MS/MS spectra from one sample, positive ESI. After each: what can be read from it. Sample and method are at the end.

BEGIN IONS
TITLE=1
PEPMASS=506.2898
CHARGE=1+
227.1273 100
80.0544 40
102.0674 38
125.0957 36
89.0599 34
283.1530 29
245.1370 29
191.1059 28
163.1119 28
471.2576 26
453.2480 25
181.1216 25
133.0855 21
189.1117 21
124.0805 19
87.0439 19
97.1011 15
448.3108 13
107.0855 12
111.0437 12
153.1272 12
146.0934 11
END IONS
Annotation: Low-mass fragments fit 163.1119 C11H15O+, 153.1272 C10H17O+, 133.0855 C6H13O3+, 125.0957 C8H13O+, 111.0437 C6H7O2+, 107.0855 C8H11+, 97.1011 C7H13+, 89.0599 C4H9O2+, 87.0439 C4H7O2+. Commonly read as 133.0855 (polyethylene glycol unit), 89.0599 (polyethylene glycol unit), though other structures fit. It comes off at 4.5 min.

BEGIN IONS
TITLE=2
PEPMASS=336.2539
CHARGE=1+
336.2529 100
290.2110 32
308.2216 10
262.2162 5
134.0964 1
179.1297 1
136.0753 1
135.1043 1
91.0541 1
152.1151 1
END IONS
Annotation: Ion formula probably C20H34NO3+. Estimated probability 0.57. It comes off at 4.6 min.
Assigned peaks: 336.2529 = precursor | 308.2216 = C18H30NO3+ (C2H4 lost) | 290.2110 = C18H28NO2+ (C2H6O lost) | 262.2162 = C17H28NO+ (C3H6O2 lost)

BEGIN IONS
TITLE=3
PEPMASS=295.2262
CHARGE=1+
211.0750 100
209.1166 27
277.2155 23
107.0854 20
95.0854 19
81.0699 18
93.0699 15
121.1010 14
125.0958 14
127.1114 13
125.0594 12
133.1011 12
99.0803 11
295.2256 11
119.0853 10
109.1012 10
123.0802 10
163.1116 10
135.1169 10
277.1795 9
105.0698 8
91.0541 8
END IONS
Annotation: Ion C18H31O3+, likely [M+H]+ of C18H30O3; structure open. Estimated probability 0.95. It comes off at 4.6 min.
Assigned peaks: 295.2256 = precursor | 277.2155 = C18H29O2+ (H2O lost) | 209.1166 = C12H17O3+ (C6H14 lost) | 163.1116 = C11H15O+ (C7H16O2 lost) | 135.1169 = C10H15+ (C8H16O3 lost) | 133.1011 = C10H13+ (C8H18O3 lost) | 127.1114 = C8H15O+ (C10H16O2 lost) | 125.0958 = C8H13O+ (C10H18O2 lost) | 125.0594 = C7H9O2+ (C11H22O lost) | 123.0802 = C8H11O+ (C10H20O2 lost) | 121.1010 = C9H13+ (C9H18O3 lost) | 119.0853 = C9H11+ (C9H20O3 lost) | 109.1012 = C8H13+ (C10H18O3 lost) | 107.0854 = C8H11+ (C10H20O3 lost) | 105.0698 = C8H9+ (C10H22O3 lost) | 99.0803 = C6H11O+ (C12H20O2 lost) | 95.0854 = C7H11+ | 93.0699 = C7H9+ | 91.0541 = C7H7+ | 81.0699 = C6H9+

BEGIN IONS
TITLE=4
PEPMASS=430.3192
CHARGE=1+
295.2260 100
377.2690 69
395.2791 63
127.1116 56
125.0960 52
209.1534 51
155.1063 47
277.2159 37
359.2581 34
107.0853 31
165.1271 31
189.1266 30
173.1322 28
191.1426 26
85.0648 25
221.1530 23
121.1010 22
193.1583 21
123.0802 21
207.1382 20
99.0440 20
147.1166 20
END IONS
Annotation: Low-mass fragments fit 173.1322 C13H17+, 165.1271 C11H17O+, 155.1063 C9H15O2+, 147.1166 C11H15+, 127.1116 C8H15O+, 125.0960 C8H13O+, 123.0802 C8H11O+, 121.1010 C9H13+, 107.0853 C8H11+, 99.0440 C5H7O2+, 85.0648 C5H9O+. It comes off at 4.6 min.

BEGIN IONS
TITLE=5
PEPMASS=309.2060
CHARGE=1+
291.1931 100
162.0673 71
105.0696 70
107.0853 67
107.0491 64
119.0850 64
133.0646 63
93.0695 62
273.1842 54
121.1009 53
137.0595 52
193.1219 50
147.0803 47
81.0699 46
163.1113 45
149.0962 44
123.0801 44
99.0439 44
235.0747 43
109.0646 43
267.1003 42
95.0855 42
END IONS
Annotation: Ion formula C18H29O4+; adduct and structure open. A better scan would help confirm this. Estimated probability 0.97. It comes off at 4.6 min.
Assigned peaks: 273.1842 = C18H25O2+ (2 H2O lost) | 193.1219 = C12H17O2+ (C6H12O2 lost) | 163.1113 = C11H15O+ (C7H14O3 lost) | 162.0673 = C10H10O2+• | 149.0962 = C10H13O+ (C8H16O3 lost) | 147.0803 = C10H11O+ (C8H18O3 lost) | 137.0595 = C8H9O2+ (C10H20O2 lost) | 133.0646 = C9H9O+ (C9H20O3 lost) | 123.0801 = C8H11O+ (C10H18O3 lost) | 121.1009 = C9H13+ (C9H16O4 lost) | 119.0850 = C9H11+ (C9H18O4 lost) | 109.0646 = C7H9O+ | 107.0853 = C8H11+ | 107.0491 = C7H7O+ | 105.0696 = C8H9+ | 99.0439 = C5H7O2+ | 95.0855 = C7H11+ | 93.0695 = C7H9+ | 81.0699 = C6H9+

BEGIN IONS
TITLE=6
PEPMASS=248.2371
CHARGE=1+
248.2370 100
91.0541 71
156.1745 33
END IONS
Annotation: [M]+ of C17H30N; best candidate, uncertain: Benzyl-dimethyl-octylammonium, CCCCCCCC[N+](C)(C)Cc1ccccc1. Class: Benzene and substituted derivatives. Estimated probability 0.64. It comes off at 4.4 min.
Ranked candidates for C17H30N [M]+: Benzyl-dimethyl-octylammonium, CCCCCCCC[N+](C)(C)Cc1ccccc1: 0.64 | not listed: 0.36
Assigned peaks: 248.2370 = precursor | 156.1745 = C10H22N+ (C7H8 lost) | 91.0541 = C7H7+ (C10H23N lost)

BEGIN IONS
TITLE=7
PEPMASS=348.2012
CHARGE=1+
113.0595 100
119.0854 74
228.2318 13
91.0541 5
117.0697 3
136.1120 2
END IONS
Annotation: Ion formula probably C16H30NO7+. Estimated probability 0.79. It comes off at 4.6 min.
Assigned peaks: 119.0854 = C9H11+ | 113.0595 = C6H9O2+ | 91.0541 = C7H7+

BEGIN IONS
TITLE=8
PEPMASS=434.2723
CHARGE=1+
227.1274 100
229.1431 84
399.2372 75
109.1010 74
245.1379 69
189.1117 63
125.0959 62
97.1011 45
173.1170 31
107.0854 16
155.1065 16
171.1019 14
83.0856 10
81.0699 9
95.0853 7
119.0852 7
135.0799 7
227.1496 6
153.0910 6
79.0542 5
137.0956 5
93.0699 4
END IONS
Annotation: Ion formula probably C21H40NO8+. A better scan would help confirm this. Estimated probability 0.64. It comes off at 4.6 min.
Assigned peaks: 399.2372 = C21H35O7+ (H2O + NH3 lost) | 245.1379 = C12H21O5+ (C9H19NO3 lost) | 229.1431 = C12H21O4+ | 227.1274 = C12H19O4+ | 189.1117 = C9H17O4+ | 173.1170 = C9H17O3+ | 171.1019 = C9H15O3+ | 155.1065 = C9H15O2+ | 153.0910 = C9H13O2+ | 137.0956 = C9H13O+ | 135.0799 = C9H11O+ | 125.0959 = C8H13O+ | 119.0852 = C9H11+ | 109.1010 = C8H13+ | 107.0854 = C8H11+ | 97.1011 = C7H13+ | 95.0853 = C7H11+ | 83.0856 = C6H11+ | 81.0699 = C6H9+ | 79.0542 = C6H7+

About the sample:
Source given for the study: Homo sapiens
Instrument: Q Exactive
Setting: house
Extract: ethanol
Material: surface swab
Data set: Homechem LCMS data
Keywords: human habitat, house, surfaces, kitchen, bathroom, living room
